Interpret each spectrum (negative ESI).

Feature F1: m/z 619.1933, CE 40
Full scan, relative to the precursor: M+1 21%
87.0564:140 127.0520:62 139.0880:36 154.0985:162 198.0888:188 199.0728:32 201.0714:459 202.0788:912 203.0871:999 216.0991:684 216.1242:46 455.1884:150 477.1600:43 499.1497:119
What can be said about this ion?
Fragments with one fitting formula: 154.0985 C7H12N3O-, 87.0564 C3H7N2O-. No confident formula. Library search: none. Elutes at 4.8 min.

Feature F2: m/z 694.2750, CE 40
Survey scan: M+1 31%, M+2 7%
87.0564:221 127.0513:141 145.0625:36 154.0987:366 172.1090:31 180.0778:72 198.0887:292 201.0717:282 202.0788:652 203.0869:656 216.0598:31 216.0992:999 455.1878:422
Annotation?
Fragments with one fitting formula: 154.0987 C7H12N3O-, 127.0513 C5H7N2O2-, 87.0564 C3H7N2O-. No confident formula. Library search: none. Elutes at 4.8 min.

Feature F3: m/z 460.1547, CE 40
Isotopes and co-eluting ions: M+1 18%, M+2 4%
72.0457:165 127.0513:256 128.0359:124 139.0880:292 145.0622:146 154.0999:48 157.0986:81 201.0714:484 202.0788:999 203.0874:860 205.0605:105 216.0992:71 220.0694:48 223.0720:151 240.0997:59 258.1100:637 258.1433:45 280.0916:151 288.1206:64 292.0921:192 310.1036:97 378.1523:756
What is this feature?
Precursor loses C6H12O6 to 280.0916. Fragments with one fitting formula: 157.0986 C7H13N2O2-, 145.0622 C5H9N2O3-, 139.0880 C7H11N2O-, 127.0513 C5H7N2O2-, 72.0457 C3H6NO-. No confident formula. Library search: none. Elutes at 4.8 min.

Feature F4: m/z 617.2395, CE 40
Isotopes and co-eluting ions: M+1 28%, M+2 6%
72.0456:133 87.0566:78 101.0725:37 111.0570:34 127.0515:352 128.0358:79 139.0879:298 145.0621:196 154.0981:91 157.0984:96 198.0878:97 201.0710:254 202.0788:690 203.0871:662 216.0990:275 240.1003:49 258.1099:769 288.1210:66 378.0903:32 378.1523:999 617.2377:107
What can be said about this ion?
Fragments with one fitting formula: 157.0984 C7H13N2O2-, 145.0621 C5H9N2O3-, 139.0879 C7H11N2O-, 128.0358 C5H6NO3-, 127.0515 C5H7N2O2-, 87.0566 C3H7N2O-, 72.0456 C3H6NO-. No confident formula. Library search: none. Elutes at 4.8 min.

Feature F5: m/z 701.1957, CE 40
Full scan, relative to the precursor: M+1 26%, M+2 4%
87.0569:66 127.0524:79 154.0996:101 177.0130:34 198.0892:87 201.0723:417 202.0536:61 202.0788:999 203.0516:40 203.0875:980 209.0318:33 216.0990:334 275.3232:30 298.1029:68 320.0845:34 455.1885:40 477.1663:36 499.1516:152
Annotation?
Fragments with one fitting formula: 87.0569 C3H7N2O-. Candidate ion formulas, none certain: C34H37BrF3N4O4- 0.15. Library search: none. Elutes at 4.8 min.

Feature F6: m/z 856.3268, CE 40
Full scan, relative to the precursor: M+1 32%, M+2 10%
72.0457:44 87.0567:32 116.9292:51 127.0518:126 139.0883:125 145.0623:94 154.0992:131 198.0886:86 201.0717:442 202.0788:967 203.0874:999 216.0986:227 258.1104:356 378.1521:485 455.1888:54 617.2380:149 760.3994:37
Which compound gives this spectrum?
Fragments with one fitting formula: 145.0623 C5H9N2O3-, 127.0518 C5H7N2O2-. No confident formula. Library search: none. Elutes at 4.8 min.

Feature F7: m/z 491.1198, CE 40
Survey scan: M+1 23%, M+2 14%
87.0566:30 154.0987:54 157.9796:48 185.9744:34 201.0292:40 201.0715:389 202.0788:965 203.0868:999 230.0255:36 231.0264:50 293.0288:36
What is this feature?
Fragments with one fitting formula: 154.0987 C7H12N3O-. Candidate ion formulas, none certain: C16H23N6O10S- 0.36. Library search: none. Elutes at 4.8 min.

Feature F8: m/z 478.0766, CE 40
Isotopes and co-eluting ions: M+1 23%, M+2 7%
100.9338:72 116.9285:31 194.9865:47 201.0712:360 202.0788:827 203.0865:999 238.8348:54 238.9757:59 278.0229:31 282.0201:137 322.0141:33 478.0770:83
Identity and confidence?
Reads as copper adduct ion (CuC18H25NO10-). (p = 0.50). Elutes at 4.8 min.

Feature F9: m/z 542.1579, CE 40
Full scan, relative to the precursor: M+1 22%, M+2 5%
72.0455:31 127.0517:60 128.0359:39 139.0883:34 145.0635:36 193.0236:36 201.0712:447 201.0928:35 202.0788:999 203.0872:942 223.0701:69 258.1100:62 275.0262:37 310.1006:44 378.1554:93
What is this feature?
Fragments with one fitting formula: 127.0517 C5H7N2O2-. Candidate ion formulas, none certain: C26H25FN3O9- 0.16. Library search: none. Elutes at 4.8 min.

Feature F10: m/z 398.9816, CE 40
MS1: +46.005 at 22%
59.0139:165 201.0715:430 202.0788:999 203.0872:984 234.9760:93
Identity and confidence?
Reads as copper adduct ion (CuC12H16O9S-). (p = 0.55). Elutes at 4.8 min.

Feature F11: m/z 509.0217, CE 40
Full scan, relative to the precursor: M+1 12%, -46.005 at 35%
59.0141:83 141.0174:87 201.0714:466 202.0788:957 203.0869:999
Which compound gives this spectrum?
Reads as copper adduct ion (CuC15H18N4O12-). (p = 0.65). Elutes at 4.8 min.

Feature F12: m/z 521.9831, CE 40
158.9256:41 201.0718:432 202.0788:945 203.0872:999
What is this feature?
Ion formula C10H15N5O14P3-; adduct and structure open. Elutes at 4.8 min.

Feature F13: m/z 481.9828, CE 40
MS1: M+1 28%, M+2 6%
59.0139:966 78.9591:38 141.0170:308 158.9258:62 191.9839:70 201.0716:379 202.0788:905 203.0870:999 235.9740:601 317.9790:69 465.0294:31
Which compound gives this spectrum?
Reads as salt cluster ion (C10H17NO12PNa3K-). (p = 0.62). Elutes at 4.9 min.

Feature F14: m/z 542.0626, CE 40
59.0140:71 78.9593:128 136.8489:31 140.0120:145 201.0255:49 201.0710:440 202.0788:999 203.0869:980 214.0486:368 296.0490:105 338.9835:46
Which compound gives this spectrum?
Fragments with one fitting formula: 59.0140 C2H3O2-. Candidate ion formulas, none certain: C21H22NO12P2- 0.17. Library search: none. Elutes at 5.0 min.

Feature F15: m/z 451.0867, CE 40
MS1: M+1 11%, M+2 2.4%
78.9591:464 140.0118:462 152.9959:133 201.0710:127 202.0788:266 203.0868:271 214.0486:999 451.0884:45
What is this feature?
Candidate ion formulas, none certain: C14H20N4O11P- 0.67. The first would be C14H21N4O11P as [M-H]-. Assuming C14H20N4O11P-: assigned ions: 214.0486 C5H13NO6P-, 152.9959 C3H6O5P-, 140.0118 C2H7NO4P-, 78.9591 O3P-. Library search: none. Elutes at 5.0 min.

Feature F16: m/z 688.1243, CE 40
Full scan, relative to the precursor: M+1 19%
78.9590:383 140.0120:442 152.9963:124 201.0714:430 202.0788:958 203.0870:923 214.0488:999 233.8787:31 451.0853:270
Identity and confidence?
Candidate ion formulas, none certain: C22H31N3O20P- 0.24. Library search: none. Elutes at 5.1 min.

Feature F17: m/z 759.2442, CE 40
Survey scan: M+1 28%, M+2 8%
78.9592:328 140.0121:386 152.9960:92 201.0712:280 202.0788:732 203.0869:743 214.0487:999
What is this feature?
Candidate ion formulas, none certain: C25H48N2O22P- 0.26. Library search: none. Elutes at 5.1 min.

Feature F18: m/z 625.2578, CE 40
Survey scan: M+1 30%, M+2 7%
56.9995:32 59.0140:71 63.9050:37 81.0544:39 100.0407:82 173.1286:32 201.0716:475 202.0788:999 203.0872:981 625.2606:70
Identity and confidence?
Fragments with one fitting formula: 100.0407 C4H6NO2-, 59.0140 C2H3O2-. No confident formula. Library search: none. Elutes at 5.1 min.

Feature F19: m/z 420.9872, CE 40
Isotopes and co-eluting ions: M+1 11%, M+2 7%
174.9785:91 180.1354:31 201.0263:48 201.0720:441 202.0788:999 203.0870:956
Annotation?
Reads as copper adduct ion (CuC11H18O11S-). (p = 0.60). Elutes at 5.1 min.

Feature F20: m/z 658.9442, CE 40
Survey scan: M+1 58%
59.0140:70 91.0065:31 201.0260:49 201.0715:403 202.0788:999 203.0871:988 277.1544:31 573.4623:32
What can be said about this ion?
Fragments with one fitting formula: 59.0140 C2H3O2-. No confident formula. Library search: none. Elutes at 5.1 min.

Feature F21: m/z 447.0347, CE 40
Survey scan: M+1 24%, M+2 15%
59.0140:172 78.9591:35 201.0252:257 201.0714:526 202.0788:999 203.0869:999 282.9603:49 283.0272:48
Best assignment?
Fragments with one fitting formula: 59.0140 C2H3O2-. Candidate ion formulas, none certain: C17H12N4O9P- 0.40. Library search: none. Elutes at 5.2 min.

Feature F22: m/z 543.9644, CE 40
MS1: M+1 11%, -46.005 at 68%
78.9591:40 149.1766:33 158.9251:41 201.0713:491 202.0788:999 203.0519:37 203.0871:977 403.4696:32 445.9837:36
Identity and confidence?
Ion formula C10H14N5NaO14P3-; adduct and structure open. Another ion of the same compound would help confirm this. Elutes at 5.3 min.

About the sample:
MS platform: Thermo Orbitrap Exploris 120
Preparation in this study: Cells extracted with cold 80% methanol, sonicated, dried under nitrogen and reconstituted. HILIC ( Atlantis Premier BEH Z-HILIC) on Orbitrap Exploris 120, negative ESI, m/z 70-1050, MS2 HCD.
This injection: run type: pooled QC; chromatography: HILIC; Atlantis Premier BEH Z-HILIC Column (2.1 × 100 mm, 1.7 μm); material: Colon
Project: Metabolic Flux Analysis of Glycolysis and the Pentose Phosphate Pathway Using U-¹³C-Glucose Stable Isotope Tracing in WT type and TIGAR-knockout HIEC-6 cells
